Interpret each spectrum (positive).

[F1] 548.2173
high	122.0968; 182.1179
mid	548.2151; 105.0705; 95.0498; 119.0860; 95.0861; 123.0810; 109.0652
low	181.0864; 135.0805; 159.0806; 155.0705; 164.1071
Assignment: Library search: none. Candidate ion formulas, none certain: C20H38NO16+, score 0.12. Small ions: 164.1071 C10H14NO+, 159.0806 C11H11O+, 155.0705 C8H11O3+, 135.0805 C9H11O+, 123.0810 C8H11O+, 122.0968 C8H12N+, 119.0860 C9H11+, 109.0652 C7H9O+, 105.0705 C8H9+, 95.0861 C7H11+, 95.0498 C6H7O+. Retention time: 473 s.

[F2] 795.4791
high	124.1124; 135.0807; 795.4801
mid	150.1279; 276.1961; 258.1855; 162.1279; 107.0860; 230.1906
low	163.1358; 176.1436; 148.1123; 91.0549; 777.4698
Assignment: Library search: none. No formula scored well. Small ions: 162.1279 C11H16N+, 150.1279 C10H16N+, 148.1123 C10H14N+, 135.0807 C9H11O+, 124.1124 C8H14N+, 107.0860 C8H11+, 91.0549 C7H7+. Retention time: 475 s.

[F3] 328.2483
high	158.1177 [C8H16NO2+ loss of C10H18O2]; 328.2490 [precursor]
mid	140.1071 [C8H14NO+ loss of C10H20O3]; 176.1283 [C8H18NO3+ loss of C10H16O]; 141.0912 [C8H13O2+ loss of C10H21NO2]; 123.1171 [C9H15+]; 123.0807 [C8H11O+]; 95.0861 [C7H11+]; 279.1231; 311.1491; 233.1174; 98.0970 [C6H12N+]; 81.0705 [C6H9+]; 311.2225 [C18H31O4+ loss of NH3]
Assignment: Tentatively CC(C)CC1NC(=O)CCCCCCCC(C)OC(=O)CC1O or a related isomer (C18H33NO4, [M+H]+). Estimated probability 0.55. Retention time: 476 s.

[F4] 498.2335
high	449.1865; 431.1678; 403.1761 [C22H27O7+ loss of C2H9NO3]; 371.1497 [C21H23O6+ loss of C3H13NO4]; 389.1611 [C21H25O7+ loss of C3H11NO3]; 343.1544; 325.1437; 311.1280; 399.1414; 463.1908; 329.1390; 357.1337; 283.1336; 385.1651 [C22H25O6+ loss of C2H11NO4]
Assignment: Ion C24H36NO10+, likely [M+NH4]+ of C24H32O10; structure open. Estimated probability 0.97. Retention time: 477 s.

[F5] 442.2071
high	393.1544; 347.1490 [C19H23O6+ loss of C2H9NO3]; 375.1433; 333.1337 [C18H21O6+ loss of C3H11NO3]; 287.1284; 315.1230 [C18H19O5+ loss of C3H13NO4]
mid	365.1601 [C19H25O7+ loss of C2H7NO2]; 273.1127; 315.1593 [C19H23O4+ loss of C2H9NO5]; 375.1818; 245.1174 [C15H17O3+ loss of C6H15NO6]; 407.1628; 305.1389 [C17H21O5+ loss of C4H11NO4]; 361.1280
Assignment: Ion C21H32NO9+, likely [M+NH4]+ of C21H28O9; structure open. Estimated probability 0.99. Retention time: 478 s.

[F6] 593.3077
high	99.0810 [C6H11O+]
mid	251.1854 [C12H27O5+]; 157.1226 [C9H17O2+]; 81.0706 [C6H9+]; 132.0446 [C8H6NO+]; 85.0655 [C5H9O+]; 517.2551 [C27H37N2O8+ loss of C3H8O2]; 401.1712 [C21H25N2O6+ loss of C9H20O4]; 175.1335 [C9H19O3+]
low	233.1740; 143.1065 [C8H15O2+]; 557.4310; 150.0551 [C8H8NO2+]; 83.0862 [C6H11+]
Assignment: Ion C30H45N2O10+, likely [M+H]+ of C30H44N2O10; structure open. Estimated probability 0.88. Retention time: 478 s.

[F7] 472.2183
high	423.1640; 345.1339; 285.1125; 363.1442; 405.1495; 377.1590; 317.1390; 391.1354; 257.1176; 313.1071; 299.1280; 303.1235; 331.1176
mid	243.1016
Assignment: Ion C22H34NO10+, likely [M+NH4]+ of C22H30O10; structure open. Retention time: 480 s.

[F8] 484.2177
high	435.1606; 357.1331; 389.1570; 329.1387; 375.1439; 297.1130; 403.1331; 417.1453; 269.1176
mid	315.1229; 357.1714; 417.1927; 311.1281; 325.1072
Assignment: Composition C23H34NO10+; not identified further. This scan alone may not settle the call. Retention time: 481 s.

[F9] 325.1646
high	233.1173 [C14H17O3+ loss of C3H8O3]; 265.1432
mid	205.1225 [C13H17O2+ loss of C4H8O4]; 325.1646 [precursor]; 215.1068 [C14H15O2+ loss of C3H10O4]; 187.1118 [C13H15O+ loss of C4H10O5]; 293.1378; 247.1331 [C15H19O3+ loss of C2H6O3]; 137.0599 [C8H9O2+ loss of C9H16O4]; 173.0963 [C12H13O+ loss of C5H12O5]; 261.1117; 191.1069 [C12H15O2+ loss of C5H10O4]; 275.1277; 159.1169 [C12H15+ loss of C5H10O6]
Assignment: Ion C17H25O6+, likely [M+H]+ of C17H24O6; structure open. Estimated probability 0.87. Retention time: 482 s.

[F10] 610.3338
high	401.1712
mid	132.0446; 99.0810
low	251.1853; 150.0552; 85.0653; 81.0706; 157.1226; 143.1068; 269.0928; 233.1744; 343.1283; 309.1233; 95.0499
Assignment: Ion formula probably C30H48N3O10+. This scan alone may not settle the call. Retention time: 483 s.

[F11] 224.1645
high	224.1646 [precursor]; 206.1542 [C13H20NO+ loss of H2O]
mid	164.1058
low	192.1114; 152.1068 [C9H14NO+ loss of C4H8O]; 163.0993; 146.1047; 150.0914; 150.0268; 160.1202; 136.1205; 136.0755; 163.1119; 95.0860
Assignment: Ion C13H22NO2+, likely [M+H]+ of C13H21NO2; structure open. Estimated probability 0.86. Retention time: 483 s.

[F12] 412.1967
high	345.1707; 363.1439 [C19H23O7+ loss of CH7NO]; 363.1819; 317.1389 [C18H21O5+ loss of C2H9NO3]; 317.1757 [C19H25O4+ loss of CH5NO4]; 257.1179; 285.1130 [C17H17O4+ loss of C3H13NO4]; 303.1236 [C17H19O5+ loss of C3H11NO3]; 287.1284 [C17H19O4+ loss of C3H11NO4]
mid	345.1331; 335.1495 [C18H23O6+ loss of C2H7NO2]; 377.1973; 299.1651 [C19H23O3+ loss of CH7NO5]; 377.1586
Assignment: Ion C20H30NO8+, likely [M+NH4]+ of C20H26O8; structure open. Estimated probability 0.96. Retention time: 488 s.

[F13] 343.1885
high	98.9847 [H4O4P+]; 243.0994 [C8H20O6P+ loss of C6H12O]; 143.0106 [C2H8O5P+]
mid	83.0862 [C6H11+]; 101.0966 [C6H13O+]; 125.0001 [C2H6O4P+]; 199.0733 [C6H16O5P+ loss of C8H16O2]; 343.1899 [precursor]; 89.0603 [C4H9O2+]; 233.1170; 187.0372 [C4H12O6P+ loss of C10H20O]
low	205.0866; 201.0909; 219.1009
Assignment: Tentatively bis(2-butoxyethyl) 2-hydroxyethyl phosphate, CCCCOCCOP(=O)(OCCO)OCCOCCCC or a related isomer (C14H31O7P, [M+H]+). Estimated probability 0.50. Retention time: 491 s.
Candidates for C14H31O7P [M+H]+, with the chance of each: bis(2-butoxyethyl) 2-hydroxyethyl phosphate, CCCCOCCOP(=O)(OCCO)OCCOCCCC, p=0.18; other, p=0.82

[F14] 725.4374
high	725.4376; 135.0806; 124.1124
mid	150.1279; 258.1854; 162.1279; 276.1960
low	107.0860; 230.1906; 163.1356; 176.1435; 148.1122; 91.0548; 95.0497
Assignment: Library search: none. Candidate ion formulas, none certain: C41H61N2O9+, score 0.59. Top candidate: [M+H]+ of C41H60N2O9. Assuming C41H61N2O9+: fragment formulas: 276.1960 C17H26NO2+, 258.1854 C17H24NO+, 230.1906 C16H24N+, 176.1435 C12H18N+, 162.1279 C11H16N+, 150.1279 C10H16N+, 148.1122 C10H14N+, 135.0806 C9H11O+, 124.1124 C8H14N+, 107.0860 C8H11+, 95.0497 C6H7O+, 91.0548 C7H7+. Retention time: 491 s.

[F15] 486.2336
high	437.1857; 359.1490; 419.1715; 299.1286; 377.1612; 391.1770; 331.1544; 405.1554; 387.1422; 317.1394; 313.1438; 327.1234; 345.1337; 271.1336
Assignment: Ion C23H36NO10+, likely [M+NH4]+ of C23H32O10; structure open. Retention time: 493 s.

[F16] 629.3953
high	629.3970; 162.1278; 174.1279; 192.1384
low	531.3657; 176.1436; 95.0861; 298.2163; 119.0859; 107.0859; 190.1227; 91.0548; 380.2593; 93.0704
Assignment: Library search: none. Candidate ion formulas, none certain: C39H53N2O5+, score 0.38. Small ions: 174.1279 C12H16N+, 162.1278 C11H16N+, 119.0859 C9H11+, 107.0859 C8H11+, 95.0861 C7H11+, 91.0548 C7H7+. Retention time: 494 s.

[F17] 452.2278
high	403.1794; 417.1897; 357.1707 [C21H25O5+ loss of C2H9NO3]; 385.1649 [C22H25O6+ loss of CH9NO2]; 297.1491; 325.1436 [C20H21O4+ loss of C3H13NO4]; 281.1541; 313.1803 [C20H25O3+ loss of C3H9NO5]; 435.2064; 343.1542 [C20H23O5+ loss of C3H11NO3]; 253.1592 [C18H21O+ loss of C5H13NO7]; 339.1596 [C21H23O4+ loss of C2H11NO4]; 329.1757 [C20H25O4+ loss of C3H9NO4]; 299.1649 [C19H23O3+ loss of C4H11NO5]
Assignment: Ion C23H34NO8+, likely [M+NH4]+ of C23H30O8; structure open. Class: Prenol lipids. Estimated probability 0.97. Retention time: 496 s.

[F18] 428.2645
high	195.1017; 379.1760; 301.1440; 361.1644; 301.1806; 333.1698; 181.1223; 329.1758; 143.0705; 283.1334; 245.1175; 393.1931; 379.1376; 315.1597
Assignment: Ion C22H38NO7+, likely [M+NH4]+ of C22H34O7; structure open. Retention time: 500 s.

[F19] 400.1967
high	351.1436; 291.1233 [C16H19O5+ loss of C3H11NO3]; 305.1385 [C17H21O5+ loss of C2H9NO3]; 245.1176; 273.1126 [C16H17O4+ loss of C3H13NO4]; 323.1490 [C17H23O6+ loss of C2H7NO2]; 319.1179 [C17H19O6+ loss of C2H11NO2]
mid	231.1019; 333.1333; 213.0915 [C14H13O2+ loss of C5H17NO6]; 277.1440 [C16H21O4+ loss of C3H9NO4]; 365.1591; 217.1222 [C14H17O2+ loss of C5H13NO6]; 259.0969
Assignment: Ion C19H30NO8+, likely [M+NH4]+ of C19H26O8; structure open. Estimated probability 0.97. Retention time: 501 s.

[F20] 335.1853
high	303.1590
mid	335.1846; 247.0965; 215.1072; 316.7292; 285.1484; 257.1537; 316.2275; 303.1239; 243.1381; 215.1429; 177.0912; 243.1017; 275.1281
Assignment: Composition C19H27O5+; not identified further. Retention time: 502 s.

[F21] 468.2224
high	419.1691; 373.1649 [C21H25O6+ loss of C2H9NO3]; 341.1388 [C20H21O5+ loss of C3H13NO4]; 313.1437; 359.1487; 401.1516
mid	253.1232 [C17H17O2+]; 401.2057 [C19H31NO8+•]; 387.1398; 299.1282; 433.1775; 327.1599 [C20H23O4+ loss of C3H11NO5]; 451.1928; 391.1757 [C21H27O7+ loss of C2H7NO2]
Assignment: Composition C23H34NO9+; not identified further. Estimated probability 1.00. Retention time: 502 s.

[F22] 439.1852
high	365.1501 [C21H21N2O4+ loss of C3H6O2]; 323.1392 [C19H19N2O3+ loss of C5H8O3]
mid	397.1762 [C22H25N2O5+ loss of C2H2O]; 361.1566 [C22H21N2O3+ loss of C2H6O3]; 439.1893 [precursor]; 407.1621 [C23H23N2O5+ loss of CH4O]; 421.1768 [C24H25N2O5+ loss of H2O]; 337.1544; 311.1369 [C15H21NO6+•]; 305.1292 [C19H17N2O2+ loss of C5H10O4]; 347.1432; 243.1151; 389.1531
low	269.1180 [C17H17O3+ loss of C7H10N2O3]
Assignment: Ion C24H27N2O6+, likely [M+H]+ of C24H26N2O6; structure open. Estimated probability 0.84. Retention time: 508 s.

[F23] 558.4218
high	117.0914 [C6H13O2+]
mid	175.1331 [C9H19O3+]; 115.0757 [C6H11O2+]; 233.1749 [C12H25O4+]
low	123.0807 [C8H11O+]; 509.2084; 95.0496 [C6H7O+]; 97.0653 [C6H9O+]; 119.0861 [C9H11+]; 541.3974 [C27H57O10+ loss of NH3]; 477.1756; 109.0651 [C7H9O+]; 167.0706 [C9H11O3+]; 187.1121 [C13H15O+]
Assignment: [M+NH4]+ of C27H56O10; best candidate, uncertain: PPG (9), CC(O)COC(C)COC(C)COC(C)COC(C)COC(C)COC(C)COC(C)COC(C)CO. Class: Organooxygen compounds. Estimated probability 0.63. Retention time: 509 s.
Candidates for C27H56O10 [M+NH4]+, with the chance of each: PPG (9), CC(O)COC(C)COC(C)COC(C)COC(C)COC(C)COC(C)COC(C)COC(C)CO, p=0.63; other, p=0.37

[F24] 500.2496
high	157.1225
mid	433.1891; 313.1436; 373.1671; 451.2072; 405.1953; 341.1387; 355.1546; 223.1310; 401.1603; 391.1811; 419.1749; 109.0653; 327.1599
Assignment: Ion formula probably C24H38NO10+. Another ion of the same compound would help confirm this. Retention time: 510 s.

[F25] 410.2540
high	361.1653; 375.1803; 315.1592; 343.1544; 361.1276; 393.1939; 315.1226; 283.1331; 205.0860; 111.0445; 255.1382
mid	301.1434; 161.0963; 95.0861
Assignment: Ion C22H36NO6+, likely [M+NH4]+ of C22H32O6; structure open. Some main peaks are unassigned, so the spectrum may be mixed. Retention time: 511 s.

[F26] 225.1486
high	225.1487 [precursor]
mid	100.1126; 165.0912 [C10H13O2+ loss of C3H8O]
low	193.1226 [C12H17O2+ loss of CH4O]; 147.1170 [C11H15+ loss of C2H6O3]; 105.0704 [C8H9+ loss of C5H12O3]; 165.1280 [C11H17O+ loss of C2H4O2]; 107.0859 [C8H11+ loss of C5H10O3]; 119.0860 [C9H11+ loss of C4H10O3]; 193.0863; 109.1016 [C8H13+ loss of C5H8O3]; 121.1015 [C9H13+ loss of C4H8O3]; 151.0755 [C9H11O2+ loss of C4H10O]; 81.0706 [C6H9+ loss of C7H12O3]
Assignment: Ion C13H21O3+, likely [M+H]+ of C13H20O3; structure open. Estimated probability 0.77. Retention time: 511 s.

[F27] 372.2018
high	323.1488; 291.1227; 263.1285 [C15H19O4+ loss of C3H11NO3]
mid	245.1173 [C15H17O3+ loss of C3H13NO4]; 305.1391 [C17H21O5+ loss of CH9NO2]; 273.1123 [C16H17O4+ loss of C2H13NO3]; 203.1069 [C13H15O2+ loss of C5H15NO5]; 277.1443 [C16H21O4+ loss of C2H9NO3]; 217.1224; 355.1754 [C18H27O7+ loss of NH3]; 281.1385 [C15H21O5+ loss of C3H9NO2]; 295.1549 [C16H23O5+ loss of C2H7NO2]; 231.1019; 227.1081 [C15H15O2+ loss of C3H15NO5]
Assignment: Ion C18H30NO7+, likely [M+NH4]+ of C18H26O7; structure open. Class: Prenol lipids. Estimated probability 0.92. Retention time: 512 s.

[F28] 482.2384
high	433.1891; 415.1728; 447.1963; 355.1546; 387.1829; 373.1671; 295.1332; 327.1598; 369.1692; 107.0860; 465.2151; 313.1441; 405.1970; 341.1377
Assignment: Composition C24H36NO9+; not identified further. Retention time: 514 s.

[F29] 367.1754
high	261.1128 [C15H17O4+ loss of C4H10O3]; 275.1283 [C16H19O4+ loss of C3H8O3]; 303.1234 [C17H19O5+ loss of C2H8O2]; 229.1224 [C15H17O2+ loss of C4H10O5]
mid	335.1496 [C18H23O6+ loss of CH4O]; 215.1071 [C14H15O2+ loss of C5H12O5]; 257.1177 [C16H17O3+ loss of C3H10O4]; 243.1014; 233.1168; 367.1753 [precursor]; 115.0756 [C6H11O2+]; 289.1442 [C17H21O4+ loss of C2H6O3]; 201.0914 [C13H13O2+ loss of C6H14O5]; 187.1120 [C13H15O+ loss of C6H12O6]
Assignment: Ion C19H27O7+, likely [M+H]+ of C19H26O7; structure open. Estimated probability 0.88. Retention time: 514 s.

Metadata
Source given for the study: environmental samples
Mass spectrometer: Q Exactive
Study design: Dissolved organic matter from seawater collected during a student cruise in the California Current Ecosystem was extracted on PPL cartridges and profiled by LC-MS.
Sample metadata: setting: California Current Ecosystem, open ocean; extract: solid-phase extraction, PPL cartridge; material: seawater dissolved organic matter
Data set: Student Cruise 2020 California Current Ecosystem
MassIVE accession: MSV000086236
